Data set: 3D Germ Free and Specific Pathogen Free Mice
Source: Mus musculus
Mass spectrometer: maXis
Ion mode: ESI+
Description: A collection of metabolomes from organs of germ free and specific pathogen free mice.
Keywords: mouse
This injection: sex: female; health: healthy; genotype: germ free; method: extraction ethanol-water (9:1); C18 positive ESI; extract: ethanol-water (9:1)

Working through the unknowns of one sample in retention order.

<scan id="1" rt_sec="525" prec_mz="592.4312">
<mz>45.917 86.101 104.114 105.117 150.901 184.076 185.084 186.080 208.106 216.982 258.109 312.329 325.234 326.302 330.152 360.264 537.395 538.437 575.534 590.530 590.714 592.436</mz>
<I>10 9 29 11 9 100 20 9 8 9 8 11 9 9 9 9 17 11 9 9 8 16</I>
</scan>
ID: A weak lead: PC O-23:1, C31H62NO7P, [M+H]+.
Assigned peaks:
  592.436: C31H63NO7P+ precursor
  537.395: C31H56NO4P+•
  258.109: C8H21NO6P+
  185.084: C12H11NO+•
  184.076: C12H10NO+

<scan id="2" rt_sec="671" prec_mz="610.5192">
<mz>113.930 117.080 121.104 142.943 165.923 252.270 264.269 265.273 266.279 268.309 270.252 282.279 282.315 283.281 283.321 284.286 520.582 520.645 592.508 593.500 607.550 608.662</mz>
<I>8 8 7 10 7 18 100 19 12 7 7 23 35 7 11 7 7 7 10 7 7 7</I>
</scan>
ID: Likely the lipid Cer 40:7;O2 (C40H67NO3, [M+H]+).
Assigned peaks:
  592.508: C40H66NO2+ (loss of H2O)
  282.315: C19H40N+
  282.279: C18H36NO+
  264.269: C18H34N+
  252.270: C17H34N+

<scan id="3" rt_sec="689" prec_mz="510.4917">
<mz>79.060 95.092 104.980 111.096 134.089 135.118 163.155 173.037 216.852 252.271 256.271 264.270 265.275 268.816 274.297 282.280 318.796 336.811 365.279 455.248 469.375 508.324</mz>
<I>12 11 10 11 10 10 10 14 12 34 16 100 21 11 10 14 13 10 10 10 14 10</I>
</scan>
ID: Small ions: 163.155 C6H19N4O+, 135.118 C10H15+.

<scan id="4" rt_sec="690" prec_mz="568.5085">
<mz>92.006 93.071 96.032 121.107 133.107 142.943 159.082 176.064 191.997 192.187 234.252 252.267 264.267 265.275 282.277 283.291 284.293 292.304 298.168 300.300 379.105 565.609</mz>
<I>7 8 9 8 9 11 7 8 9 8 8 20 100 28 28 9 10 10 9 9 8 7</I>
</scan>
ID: C38H66NO2+; most likely C38H67NO3 as [M+H-H2O]+. No structure assigned. Likely class: Sphingolipids.
Assigned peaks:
  284.293: C18H38NO+
  264.267: C18H34N+

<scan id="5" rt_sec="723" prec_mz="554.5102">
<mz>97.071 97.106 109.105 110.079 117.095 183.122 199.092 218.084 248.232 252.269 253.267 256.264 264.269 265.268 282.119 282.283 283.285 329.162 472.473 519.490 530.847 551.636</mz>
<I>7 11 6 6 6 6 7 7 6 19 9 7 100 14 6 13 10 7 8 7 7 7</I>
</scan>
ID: Best ion formula, uncertain: C34H68NO4+. A better scan would help confirm this.
Assigned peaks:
  472.473: C29H62NO3+ (loss of C5H6O)
  264.269: C18H34N+
  256.264: C16H34NO+
  252.269: C17H34N+

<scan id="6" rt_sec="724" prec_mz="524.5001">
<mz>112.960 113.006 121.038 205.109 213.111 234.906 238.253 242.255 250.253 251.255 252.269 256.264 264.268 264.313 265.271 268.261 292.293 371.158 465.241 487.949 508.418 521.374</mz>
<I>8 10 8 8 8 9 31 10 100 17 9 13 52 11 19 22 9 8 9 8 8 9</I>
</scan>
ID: Formula candidates: C33H66NO3+ (score 0.09, explains 41%).
